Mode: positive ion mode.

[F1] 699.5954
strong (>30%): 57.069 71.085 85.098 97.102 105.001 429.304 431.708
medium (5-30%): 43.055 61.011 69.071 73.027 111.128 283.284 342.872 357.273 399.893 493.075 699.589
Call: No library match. No formula scored well. Small ions: 97.102 C7H13+, 73.027 C3H5O2+, 71.085 C5H11+, 57.069 C4H9+, 43.055 C3H7+. It comes off at 752 s.

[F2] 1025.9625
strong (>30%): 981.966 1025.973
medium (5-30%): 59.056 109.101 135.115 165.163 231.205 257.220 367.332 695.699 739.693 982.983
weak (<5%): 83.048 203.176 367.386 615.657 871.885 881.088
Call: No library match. No formula scored well. Mass differences fit CO2 to 981.966. Small ions: 109.101 C8H13+. It comes off at 740 s.

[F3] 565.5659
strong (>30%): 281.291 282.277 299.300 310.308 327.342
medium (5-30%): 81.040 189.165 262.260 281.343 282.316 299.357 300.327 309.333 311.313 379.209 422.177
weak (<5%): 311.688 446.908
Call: Ion formula C36H73N2O2+; adduct and structure open. A better scan would help confirm this. Much of the strong signal is not assigned to this ion. It comes off at 737 s.

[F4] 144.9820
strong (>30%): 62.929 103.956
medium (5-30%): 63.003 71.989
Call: Reads as inorganic or metal-containing ion. A better scan would help confirm this. Estimated probability 0.72. It comes off at 834 s.

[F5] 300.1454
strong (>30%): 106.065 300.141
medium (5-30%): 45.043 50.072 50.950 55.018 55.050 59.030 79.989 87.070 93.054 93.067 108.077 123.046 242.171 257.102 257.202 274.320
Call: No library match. Formula candidates: C14H23ClN3O2+ 0.22. Small ions: 106.065 C7H8N+, 93.054 C3H9O3+, 55.018 C3H3O+. It comes off at 756 s.

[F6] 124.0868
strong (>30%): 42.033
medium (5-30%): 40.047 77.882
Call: Likely formula C6H9N3 ([M+H]+, ion C6H10N3+). Estimated probability 0.84. It comes off at 765 s.
Chance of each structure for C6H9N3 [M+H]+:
  0.34 benzene-1,3,5-triamine, Nc1cc(N)cc(N)c1
  0.06 3,3'-Iminobispropanenitrile, N#CCCNCCC#N
  0.04 benzene-1,2,4-triamine, Nc1ccc(N)c(N)c1
  0.03 2-amino-4,6-dimethylpyrimidine, Cc1cc(C)nc(N)n1
  0.53 none of these
Peak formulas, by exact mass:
  42.033 C2H4N+

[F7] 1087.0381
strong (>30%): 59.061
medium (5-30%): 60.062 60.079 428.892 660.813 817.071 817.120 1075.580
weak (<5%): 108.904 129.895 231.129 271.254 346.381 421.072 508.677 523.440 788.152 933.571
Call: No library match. No formula scored well. Small ions: 60.079 C3H10N+, 59.061 C2H7N2+. It comes off at 750 s.

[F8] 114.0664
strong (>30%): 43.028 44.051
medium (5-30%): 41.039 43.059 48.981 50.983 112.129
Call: Tentative composition C4H8N3O+. This spectrum alone may not be enough to confirm it. It comes off at 745 s.

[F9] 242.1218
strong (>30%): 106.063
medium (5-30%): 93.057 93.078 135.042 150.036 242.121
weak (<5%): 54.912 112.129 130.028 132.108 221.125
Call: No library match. Formula candidates: C8H20NO7+ 0.10. It comes off at 758 s.

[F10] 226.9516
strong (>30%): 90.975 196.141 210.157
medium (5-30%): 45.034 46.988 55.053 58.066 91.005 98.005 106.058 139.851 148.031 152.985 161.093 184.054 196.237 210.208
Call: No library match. No formula scored well. It comes off at 758 s.

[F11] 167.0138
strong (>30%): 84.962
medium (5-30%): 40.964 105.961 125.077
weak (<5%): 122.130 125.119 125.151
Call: Reads as inorganic or metal-containing ion. A better scan would help confirm this. Estimated probability 0.65. It comes off at 817 s.

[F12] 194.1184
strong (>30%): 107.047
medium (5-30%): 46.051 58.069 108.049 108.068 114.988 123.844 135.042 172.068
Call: Ion formula C11H16NO2+; adduct and structure open. A better scan would help confirm this. Much of the strong signal is not assigned to this ion. It comes off at 834 s.

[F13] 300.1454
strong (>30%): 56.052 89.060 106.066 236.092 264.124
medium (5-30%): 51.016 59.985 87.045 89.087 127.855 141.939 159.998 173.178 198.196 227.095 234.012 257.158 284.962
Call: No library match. No formula scored well. Mass differences fit 2 H2O to 264.124. Small ions: 106.066 C7H8N+, 89.060 C4H9O2+, 87.045 C4H7O2+. Possible markers: 89.060 (polyethylene glycol unit). It comes off at 834 s.

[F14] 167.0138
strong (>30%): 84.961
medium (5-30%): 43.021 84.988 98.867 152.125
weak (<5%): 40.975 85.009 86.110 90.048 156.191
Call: Reads as inorganic or metal-containing ion. A better scan would help confirm this. Estimated probability 0.72. It comes off at 797 s.

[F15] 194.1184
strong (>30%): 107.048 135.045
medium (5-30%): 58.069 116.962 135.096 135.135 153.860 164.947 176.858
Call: Tentative composition C11H16NO2+. A better scan would help confirm this. It comes off at 784 s.

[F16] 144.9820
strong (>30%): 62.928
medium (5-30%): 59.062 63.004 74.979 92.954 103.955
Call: Reads as inorganic or metal-containing ion. A better scan would help confirm this. Estimated probability 0.58. It comes off at 780 s.

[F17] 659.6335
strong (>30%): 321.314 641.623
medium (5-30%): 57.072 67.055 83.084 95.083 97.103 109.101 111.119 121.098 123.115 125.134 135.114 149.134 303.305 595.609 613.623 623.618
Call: Likely formula C44H82O3 ([M+H]+, ion C44H83O3+). A better scan would help confirm this. Estimated probability 0.73. It comes off at 740 s.
Chance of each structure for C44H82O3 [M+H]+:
  0.23 [(Z)-docos-13-enoyl] (Z)-docos-13-enoate, CCCCCCCCC=CCCCCCCCCCCCC(=O)OC(=O)CCCCCCCCCCCC=CCCCCCCCC
  0.77 none of these
Peak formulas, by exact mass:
  67.055 C5H7+
  83.084 C6H11+
  109.101 C8H13+
  303.305 C22H39+
  321.314 C22H41O+
  613.623 C43H81O+
  641.623 C44H81O2+

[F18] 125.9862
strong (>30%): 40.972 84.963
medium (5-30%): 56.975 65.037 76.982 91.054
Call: Reads as inorganic or metal-containing ion. A better scan would help confirm this. Estimated probability 0.66. It comes off at 770 s.

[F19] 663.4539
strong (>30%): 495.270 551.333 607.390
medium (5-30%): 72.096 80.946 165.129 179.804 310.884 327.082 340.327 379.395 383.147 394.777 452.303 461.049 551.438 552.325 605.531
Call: Likely formula C42H63O4P ([M+H]+, ion C42H64O4P+). It comes off at 746 s.

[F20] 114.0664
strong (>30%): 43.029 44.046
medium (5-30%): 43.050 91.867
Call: Tentative composition C4H8N3O+. This spectrum alone may not be enough to confirm it. Much of the strong signal is not assigned to this ion. It comes off at 797 s.

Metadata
Preparation in this study: Urine frozen at -80 C; analysed by Q-TOF LC-MS/MS in positive mode; pooled group samples injected at two volumes.
Method: Q-TOF LC-MS/MS positive mode
Run type: pooled QC
Dataset: Metabolomics Workbench ST000329 - GNPS - Minimal change disease and focal segmental sclerosis in urine
